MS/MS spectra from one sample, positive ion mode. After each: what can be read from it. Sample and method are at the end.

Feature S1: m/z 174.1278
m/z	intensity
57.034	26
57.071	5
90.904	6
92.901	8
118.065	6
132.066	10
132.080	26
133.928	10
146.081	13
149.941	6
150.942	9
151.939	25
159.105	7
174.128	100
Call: The ion is C12H16N+. RT = 0.5 min

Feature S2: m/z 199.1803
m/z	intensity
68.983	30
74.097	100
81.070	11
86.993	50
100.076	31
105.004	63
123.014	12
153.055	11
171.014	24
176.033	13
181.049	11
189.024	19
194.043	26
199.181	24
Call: The ion is C11H23N2O+. This scan alone may not settle the call. Much of the strong signal is not assigned to this ion. RT = 0.5 min

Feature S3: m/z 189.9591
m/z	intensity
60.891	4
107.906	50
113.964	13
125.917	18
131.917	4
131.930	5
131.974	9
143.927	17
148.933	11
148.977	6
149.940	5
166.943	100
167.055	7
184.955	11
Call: Reads as inorganic or metal-containing ion. RT = 0.5 min

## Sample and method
Source given for the study: environmental samples
Instrument: Q Exactive
Sample metadata: method: LC-MS/MS positive mode, Q Exactive; setting: CTD cast seawater; material: seawater dissolved organic matter (PPL extract)
Dataset: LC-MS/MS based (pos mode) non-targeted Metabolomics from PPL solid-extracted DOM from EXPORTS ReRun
